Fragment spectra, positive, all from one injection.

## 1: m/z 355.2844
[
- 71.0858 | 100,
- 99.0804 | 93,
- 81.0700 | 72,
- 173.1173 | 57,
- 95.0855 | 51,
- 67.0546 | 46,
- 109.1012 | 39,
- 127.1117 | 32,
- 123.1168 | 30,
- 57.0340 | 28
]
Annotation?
A weak lead: MG 18:2, C21H38O4, [M+H]+. Estimated probability 0.57. Elutes at 6.3 min.
Fragment ions: 57.0340: C3H5O+; 67.0546: C5H7+; 71.0858: C5H11+; 81.0700: C6H9+; 95.0855: C7H11+; 99.0804: C6H11O+; 109.1012: C8H13+; 123.1168: C9H15+; 127.1117: C8H15O+; 173.1173: C9H17O3+ loss of C12H22O

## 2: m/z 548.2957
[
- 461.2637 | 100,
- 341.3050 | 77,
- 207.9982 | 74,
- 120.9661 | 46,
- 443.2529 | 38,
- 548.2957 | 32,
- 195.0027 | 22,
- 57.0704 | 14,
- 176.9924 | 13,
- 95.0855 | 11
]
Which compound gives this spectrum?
A weak lead: LPS 18:0, C24H48NO9P, [M+Na]+. Estimated probability 0.70. Elutes at 6.6 min.
Fragment ions: 57.0704: C4H9+; 95.0855: C7H11+; 176.9924: C3H7NaO5P+; 195.0027: C3H9NaO6P+; 207.9982: C3H8NNaO6P+; 341.3050: C21H41O3+; 443.2529: C21H41NaO6P+ loss of C3H7NO3; 461.2637: C21H43NaO7P+ loss of C3H5NO2; 548.2957: precursor

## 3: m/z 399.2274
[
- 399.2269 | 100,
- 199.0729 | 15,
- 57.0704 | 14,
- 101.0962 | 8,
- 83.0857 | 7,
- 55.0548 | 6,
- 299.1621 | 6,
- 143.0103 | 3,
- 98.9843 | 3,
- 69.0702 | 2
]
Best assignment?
Fragments with one fitting formula: 101.0962 C6H13O+, 83.0857 C6H11+, 69.0702 C5H9+, 57.0704 C4H9+. Elutes at 6.6 min.

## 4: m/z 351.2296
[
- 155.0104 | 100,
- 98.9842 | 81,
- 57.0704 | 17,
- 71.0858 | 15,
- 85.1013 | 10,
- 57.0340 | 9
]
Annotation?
Ion C17H36O5P+, likely [M+H]+ of C17H35O5P; structure open. Estimated probability 0.81. Elutes at 6.4 min.
Chance of each structure for C17H35O5P [M+H]+: CCCCCCCCCCCCCCOCC1COP(=O)(O)O1 (in silico) (8%); CCCCCCCCCCCCCCOP1(=O)OCC(CO)O1 (in silico) (3%); other (89%)
Fragment ions: 57.0340: C3H5O+; 57.0704: C4H9+; 71.0858: C5H11+; 85.1013: C6H13+; 98.9842: H4O4P+; 155.0104: C3H8O5P+ loss of C14H28

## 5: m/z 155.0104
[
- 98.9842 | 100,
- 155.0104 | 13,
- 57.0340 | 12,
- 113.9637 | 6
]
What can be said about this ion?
Composition C3H8O5P+; not identified further. Estimated probability 1.00. Elutes at 6.6 min.
Chance of each structure: Glycerol 3-phosphate, O=P(O)(O)OCC(O)CO as [M+H-H2O]+ (30%); glycerol 1,2-cyclic phosphate, O=P1(O)OCC(CO)O1 as [M+H]+ (4%); other (66%)
Fragment ions: 57.0340: C3H5O+ loss of H3PO4; 98.9842: H4O4P+ loss of C3H4O; 155.0104: precursor

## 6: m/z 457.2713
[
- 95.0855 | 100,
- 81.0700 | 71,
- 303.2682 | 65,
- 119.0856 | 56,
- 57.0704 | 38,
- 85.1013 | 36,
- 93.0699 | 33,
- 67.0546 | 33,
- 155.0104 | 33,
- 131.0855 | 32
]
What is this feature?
Candidate ion formulas, none certain: C24H42O6P+ 0.81. Top candidate: [M+H]+ of C24H41O6P. Under C24H42O6P+: fragment formulas: 303.2682 C21H35O+, 155.0104 C3H8O5P+, 131.0855 C10H11+, 119.0856 C9H11+, 95.0855 C7H11+, 93.0699 C7H9+, 85.1013 C6H13+, 81.0700 C6H9+, 67.0546 C5H7+, 57.0704 C4H9+. Elutes at 6.6 min.

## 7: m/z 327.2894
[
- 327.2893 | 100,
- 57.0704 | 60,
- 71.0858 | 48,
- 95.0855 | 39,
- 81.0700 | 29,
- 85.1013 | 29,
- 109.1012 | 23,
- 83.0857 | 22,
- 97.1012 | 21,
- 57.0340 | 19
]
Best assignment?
A weak lead: MG 17:0, C20H40O4, [M+H-H2O]+. Estimated probability 0.58. Elutes at 6.4 min.
Fragment ions: 57.0340: C3H5O+; 57.0704: C4H9+; 71.0858: C5H11+; 81.0700: C6H9+; 83.0857: C6H11+; 85.1013: C6H13+; 95.0855: C7H11+; 97.1012: C7H13+; 109.1012: C8H13+; 327.2893: precursor

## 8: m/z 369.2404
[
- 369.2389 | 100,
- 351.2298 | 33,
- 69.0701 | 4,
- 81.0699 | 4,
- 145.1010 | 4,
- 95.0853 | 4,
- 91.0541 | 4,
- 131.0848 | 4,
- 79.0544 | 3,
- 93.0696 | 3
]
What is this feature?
Ion C22H34NaO3+, likely [M+Na]+ of C22H34O3; structure open. Estimated probability 0.89. Elutes at 6.6 min.
Fragment ions: 69.0701: C5H9+; 79.0544: C6H7+; 81.0699: C6H9+; 91.0541: C7H7+; 93.0696: C7H9+; 95.0853: C7H11+; 131.0848: C10H11+; 145.1010: C11H13+; 351.2298: C22H32NaO2+ loss of H2O; 369.2389: precursor

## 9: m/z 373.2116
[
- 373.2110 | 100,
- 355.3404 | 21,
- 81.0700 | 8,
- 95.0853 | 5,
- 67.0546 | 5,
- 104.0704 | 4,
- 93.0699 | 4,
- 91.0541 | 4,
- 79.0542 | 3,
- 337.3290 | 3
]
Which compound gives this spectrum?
Ion C17H35NaO5P+, likely [M+Na]+ of C17H35O5P; structure open. This ion alone may not settle the call. Estimated probability 0.75. Elutes at 6.5 min.
Fragment ions: 67.0546: C5H7+; 79.0542: C6H7+; 81.0700: C6H9+; 91.0541: C7H7+; 93.0699: C7H9+; 95.0853: C7H11+; 373.2110: precursor

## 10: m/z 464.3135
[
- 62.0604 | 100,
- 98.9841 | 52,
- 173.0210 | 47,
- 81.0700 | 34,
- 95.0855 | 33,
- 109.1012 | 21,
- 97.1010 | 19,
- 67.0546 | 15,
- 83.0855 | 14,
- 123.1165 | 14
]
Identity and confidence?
A weak lead: LPE O-18:2, C23H46NO6P, [M+H]+. Estimated probability 0.69. Elutes at 6.2 min.
Fragment ions: 62.0604: C2H8NO+; 67.0546: C5H7+; 81.0700: C6H9+; 83.0855: C6H11+; 95.0855: C7H11+; 97.1010: C7H13+; 98.9841: H4O4P+; 109.1012: C8H13+; 123.1165: C9H15+; 173.0210: C3H10O6P+

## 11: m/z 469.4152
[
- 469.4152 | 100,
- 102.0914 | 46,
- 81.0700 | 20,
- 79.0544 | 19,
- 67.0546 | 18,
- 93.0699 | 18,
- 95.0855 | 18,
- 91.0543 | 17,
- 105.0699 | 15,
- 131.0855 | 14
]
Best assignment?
Best ion formula, uncertain: C31H53N2O+. This ion alone may not settle the call. Estimated probability 0.77. Elutes at 6.6 min.
Fragment ions: 67.0546: C5H7+; 79.0544: C6H7+; 81.0700: C6H9+; 91.0543: C7H7+; 93.0699: C7H9+; 95.0855: C7H11+; 102.0914: C5H12NO+; 105.0699: C8H9+; 131.0855: C10H11+; 469.4152: precursor

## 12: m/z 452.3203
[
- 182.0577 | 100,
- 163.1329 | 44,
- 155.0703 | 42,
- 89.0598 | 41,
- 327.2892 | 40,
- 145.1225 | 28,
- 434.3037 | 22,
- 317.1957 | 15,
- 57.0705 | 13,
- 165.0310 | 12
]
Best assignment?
Tentatively Bis[2-(2-butoxyethoxy)ethyl] hexandioate, CCCCOCCOCCOC(=O)CCCCC(=O)OCCOCCOCCCC (C22H42O8, [M+NH4]+). This scan alone may not settle the call. Estimated probability 0.57. Elutes at 6.4 min.
Chance of each structure for C22H42O8 [M+NH4]+: Bis[2-(2-butoxyethoxy)ethyl] hexandioate, CCCCOCCOCCOC(=O)CCCCC(=O)OCCOCCOCCCC (57%); other (43%)
Fragment ions: 57.0705: C4H9+; 89.0598: C4H9O2+; 145.1225: C8H17O2+; 155.0703: C8H11O3+; 163.1329: C8H19O3+; 182.0577: C9H10O4+•; 327.2892: C20H39O3+ loss of C2H7NO5

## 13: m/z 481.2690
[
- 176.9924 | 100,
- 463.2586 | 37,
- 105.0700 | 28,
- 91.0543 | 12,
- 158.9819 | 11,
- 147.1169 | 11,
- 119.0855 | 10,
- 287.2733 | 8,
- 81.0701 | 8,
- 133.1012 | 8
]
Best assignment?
Best ion formula, uncertain: C24H43NaO6P+. This ion alone may not settle the call. Estimated probability 0.84. Elutes at 6.6 min.
Fragment ions: 81.0701: C6H9+; 91.0543: C7H7+; 105.0700: C8H9+; 119.0855: C9H11+; 133.1012: C10H13+; 147.1169: C11H15+; 158.9819: C3H5NaO4P+; 176.9924: C3H7NaO5P+; 287.2733: C21H35+ loss of C3H8NaO6P; 463.2586: C24H41NaO5P+ loss of H2O

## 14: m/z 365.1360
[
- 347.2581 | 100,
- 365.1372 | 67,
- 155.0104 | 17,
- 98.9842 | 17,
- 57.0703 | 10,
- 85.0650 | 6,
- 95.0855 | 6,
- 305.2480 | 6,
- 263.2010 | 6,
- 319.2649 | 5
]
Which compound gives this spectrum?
Composition C20H22NaO5+; not identified further. This ion alone may not settle the call. Elutes at 6.6 min.

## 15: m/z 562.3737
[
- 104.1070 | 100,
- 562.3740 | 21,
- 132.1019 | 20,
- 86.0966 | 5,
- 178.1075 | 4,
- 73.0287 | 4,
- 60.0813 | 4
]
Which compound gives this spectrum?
Tentatively LDGCC 22:6, CCC=CCC=CCC=CCC=CCC=CCC=CCCC(=O)OCC(O)COC(OCC[N+](C)(C)C)C(=O)[O-] or a related isomer (C32H51NO7, [M+H]+). Estimated probability 0.66. Elutes at 6.3 min.
Chance of each structure for C32H51NO7 [M+H]+: LDGCC 22:6, CCC=CCC=CCC=CCC=CCC=CCC=CCCC(=O)OCC(O)COC(OCC[N+](C)(C)C)C(=O)[O-] (66%); CCC=CCC=CCC=CCC=CCC=CCC=CCCC(=O)OC(CO)COC(OCC[N+](C)(C)C)C(=O)[O-] (in silico) (3%); other (31%)
Fragment ions: 60.0813: C3H10N+; 73.0287: C3H5O2+; 86.0966: C5H12N+; 104.1070: C5H14NO+; 132.1019: C6H14NO2+; 178.1075: C7H16NO4+; 562.3740: precursor

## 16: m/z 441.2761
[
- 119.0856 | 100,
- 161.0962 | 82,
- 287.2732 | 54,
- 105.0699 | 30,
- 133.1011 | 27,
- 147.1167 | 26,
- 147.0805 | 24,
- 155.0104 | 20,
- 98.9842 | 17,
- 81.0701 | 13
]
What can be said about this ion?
Fragments with one fitting formula: 147.1167 C11H15+, 133.1011 C10H13+, 119.0856 C9H11+, 105.0699 C8H9+, 81.0701 C6H9+. Candidate ion formulas, none certain: C24H42O5P+ 0.27. Elutes at 6.6 min.

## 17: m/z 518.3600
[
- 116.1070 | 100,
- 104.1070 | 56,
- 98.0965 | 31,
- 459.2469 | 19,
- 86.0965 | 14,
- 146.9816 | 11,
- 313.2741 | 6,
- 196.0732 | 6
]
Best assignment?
Best ion formula, uncertain: C27H53NO6P+. The call may need more than this one scan. Estimated probability 0.54. Elutes at 6.2 min.
Fragment ions: 86.0965: C5H12N+; 98.0965: C6H12N+; 104.1070: C5H14NO+; 116.1070: C6H14NO+; 196.0732: C6H15NO4P+; 313.2741: C19H37O3+

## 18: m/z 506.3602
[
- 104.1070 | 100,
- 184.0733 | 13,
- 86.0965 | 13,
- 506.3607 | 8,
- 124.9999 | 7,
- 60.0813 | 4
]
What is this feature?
Probably LPC O-18:2, C26H52NO6P, as [M+H]+. Estimated probability 0.78. Elutes at 6.2 min.
Fragment ions: 60.0813: C3H10N+; 86.0965: C5H12N+; 104.1070: C5H14NO+; 124.9999: C2H6O4P+; 184.0733: C5H15NO4P+; 506.3607: precursor

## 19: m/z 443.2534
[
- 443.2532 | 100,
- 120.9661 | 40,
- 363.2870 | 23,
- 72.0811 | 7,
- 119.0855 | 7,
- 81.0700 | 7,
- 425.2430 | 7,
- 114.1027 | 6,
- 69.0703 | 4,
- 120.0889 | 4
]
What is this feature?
Composition C21H41NaO6P+; not identified further. May be an in-source fragment. Elutes at 6.5 min.

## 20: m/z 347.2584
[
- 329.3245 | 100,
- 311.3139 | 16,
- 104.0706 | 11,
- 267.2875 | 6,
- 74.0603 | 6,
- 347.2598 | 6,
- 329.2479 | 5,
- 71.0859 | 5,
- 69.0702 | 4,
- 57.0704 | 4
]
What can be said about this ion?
Composition C22H35O3+; not identified further. This scan alone may not settle the call. Elutes at 6.3 min.

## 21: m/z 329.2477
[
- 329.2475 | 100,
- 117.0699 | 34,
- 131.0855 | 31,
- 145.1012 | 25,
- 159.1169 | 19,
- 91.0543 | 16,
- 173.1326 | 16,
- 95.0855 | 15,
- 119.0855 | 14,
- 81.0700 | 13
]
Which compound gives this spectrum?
Probably FA 22:5;O, C22H34O3, as [M+H-H2O]+. Estimated probability 0.84. Elutes at 6.6 min.
Fragment ions: 81.0700: C6H9+; 91.0543: C7H7+; 95.0855: C7H11+; 117.0699: C9H9+; 119.0855: C9H11+; 131.0855: C10H11+ loss of C12H22O2; 145.1012: C11H13+ loss of C11H20O2; 159.1169: C12H15+ loss of C10H18O2; 173.1326: C13H17+ loss of C9H16O2; 329.2475: precursor

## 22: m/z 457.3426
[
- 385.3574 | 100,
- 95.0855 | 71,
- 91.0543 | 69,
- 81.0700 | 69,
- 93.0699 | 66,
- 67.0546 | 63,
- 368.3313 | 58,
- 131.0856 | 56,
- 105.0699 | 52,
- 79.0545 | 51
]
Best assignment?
Best ion formula, uncertain: C28H45N2O3+. Estimated probability 0.53. Elutes at 6.3 min.
Fragment ions: 67.0546: C5H7+; 79.0545: C6H7+; 81.0700: C6H9+; 91.0543: C7H7+; 93.0699: C7H9+; 95.0855: C7H11+; 105.0699: C8H9+; 131.0856: C10H11+; 368.3313: C26H42N+ loss of C2H3NO3; 385.3574: C26H45N2+ loss of C2O3

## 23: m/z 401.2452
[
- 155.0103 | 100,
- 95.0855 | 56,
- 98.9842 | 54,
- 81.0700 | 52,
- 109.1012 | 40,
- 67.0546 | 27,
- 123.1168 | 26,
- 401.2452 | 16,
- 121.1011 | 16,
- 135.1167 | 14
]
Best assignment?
Ion C21H38O5P+, likely [M+H]+ of C21H37O5P; structure open. Estimated probability 0.74. Elutes at 6.4 min.
Chance of each structure for C21H37O5P [M+H]+: CCC=CCC=CCC=CCCCCCCCCOCC1COP(=O)(O)O1 (in silico) (16%); other (84%)
Fragment ions: 67.0546: C5H7+; 81.0700: C6H9+; 95.0855: C7H11+; 98.9842: H4O4P+; 109.1012: C8H13+; 123.1168: C9H15+; 135.1167: C10H15+; 155.0103: C3H8O5P+; 401.2452: precursor

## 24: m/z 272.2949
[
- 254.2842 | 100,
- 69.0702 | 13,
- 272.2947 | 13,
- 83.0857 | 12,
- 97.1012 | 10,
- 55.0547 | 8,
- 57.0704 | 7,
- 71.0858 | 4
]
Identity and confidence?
A weak lead: SPB 17:0;O, C17H37NO, [M+H]+. Estimated probability 0.80. Elutes at 6.4 min.
Fragment ions: 55.0547: C4H7+; 57.0704: C4H9+; 69.0702: C5H9+; 71.0858: C5H11+; 83.0857: C6H11+ loss of C11H27NO; 97.1012: C7H13+ loss of C10H25NO; 254.2842: C17H36N+ loss of H2O; 272.2947: precursor

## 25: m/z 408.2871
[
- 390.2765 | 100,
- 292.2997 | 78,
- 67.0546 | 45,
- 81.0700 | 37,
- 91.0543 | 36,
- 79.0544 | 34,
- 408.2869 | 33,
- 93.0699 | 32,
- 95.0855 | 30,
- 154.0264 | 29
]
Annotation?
Ion C20H43NO5P+, likely [M+H]+ of C20H42NO5P; structure open. Estimated probability 0.80. Elutes at 6.1 min.
Fragment ions: 67.0546: C5H7+; 79.0544: C6H7+; 81.0700: C6H9+; 91.0543: C7H7+; 93.0699: C7H9+; 95.0855: C7H11+; 154.0264: C3H9NO4P+; 390.2765: C20H41NO4P+ loss of H2O; 408.2869: precursor

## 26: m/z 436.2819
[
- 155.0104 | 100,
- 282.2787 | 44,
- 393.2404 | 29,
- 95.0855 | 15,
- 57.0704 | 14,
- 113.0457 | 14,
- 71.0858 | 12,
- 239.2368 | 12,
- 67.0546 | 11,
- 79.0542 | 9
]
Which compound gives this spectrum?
Probably LPE 16:0, C21H44NO7P, as [M+H-H2O]+. Estimated probability 0.72. Elutes at 6.2 min.
Fragment ions: 57.0704: C4H9+; 67.0546: C5H7+; 71.0858: C5H11+; 79.0542: C6H7+; 95.0855: C7H11+; 155.0104: C3H8O5P+; 239.2368: C16H31O+ loss of C5H12NO5P; 282.2787: C18H36NO+ loss of C3H7O5P; 393.2404: C19H38O6P+ loss of C2H5N

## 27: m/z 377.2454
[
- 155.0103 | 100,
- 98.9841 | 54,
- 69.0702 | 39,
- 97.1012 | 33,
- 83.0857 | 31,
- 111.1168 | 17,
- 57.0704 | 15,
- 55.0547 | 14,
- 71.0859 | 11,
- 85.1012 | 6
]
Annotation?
Best ion formula, uncertain: C21H38KO3+. This ion alone may not settle the call. Estimated probability 0.85. Elutes at 6.6 min.
Fragment ions: 55.0547: C4H7+; 57.0704: C4H9+; 69.0702: C5H9+; 71.0859: C5H11+; 83.0857: C6H11+; 85.1012: C6H13+; 97.1012: C7H13+; 98.9841: C2H4KO2+; 111.1168: C8H15+; 155.0103: C5H8KO3+

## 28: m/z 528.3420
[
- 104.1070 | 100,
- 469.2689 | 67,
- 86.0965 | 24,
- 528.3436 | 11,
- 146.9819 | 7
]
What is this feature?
Probably LPC O-18:2, C26H52NO6P, as [M+Na]+. Estimated probability 0.83. Elutes at 6.2 min.
Fragment ions: 86.0965: C5H12N+; 104.1070: C5H14NO+; 146.9819: C2H5NaO4P+; 469.2689: C23H43NaO6P+ loss of C3H9N; 528.3436: precursor

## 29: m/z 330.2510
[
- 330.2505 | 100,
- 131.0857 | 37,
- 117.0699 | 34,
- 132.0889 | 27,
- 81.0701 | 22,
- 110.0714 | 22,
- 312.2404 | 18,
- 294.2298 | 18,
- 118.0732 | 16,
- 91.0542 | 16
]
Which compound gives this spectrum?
Probably FA 22:5;O, C22H34O3, as [M+H-H2O]+. The selected precursor is its M+1 isotope peak. Estimated probability 0.74. Elutes at 6.4 min.

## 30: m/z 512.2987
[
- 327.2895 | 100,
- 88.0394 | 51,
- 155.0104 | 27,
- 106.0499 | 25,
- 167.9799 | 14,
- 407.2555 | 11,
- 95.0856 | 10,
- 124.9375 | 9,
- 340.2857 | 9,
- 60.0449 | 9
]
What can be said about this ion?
A weak lead: LPS 17:0, C23H46NO9P, [M+H]+. Estimated probability 0.57. Elutes at 6.3 min.
Fragment ions: 60.0449: C2H6NO+; 88.0394: C3H6NO2+; 95.0856: C7H11+; 106.0499: C3H8NO3+; 155.0104: C3H8O5P+; 327.2895: C20H39O3+ loss of C3H8NO6P; 340.2857: C20H38NO3+ loss of C3H9O6P; 407.2555: C20H40O6P+ loss of C3H7NO3

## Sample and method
Source given for the study: environmental samples
Instrument: Q Exactive
Preparation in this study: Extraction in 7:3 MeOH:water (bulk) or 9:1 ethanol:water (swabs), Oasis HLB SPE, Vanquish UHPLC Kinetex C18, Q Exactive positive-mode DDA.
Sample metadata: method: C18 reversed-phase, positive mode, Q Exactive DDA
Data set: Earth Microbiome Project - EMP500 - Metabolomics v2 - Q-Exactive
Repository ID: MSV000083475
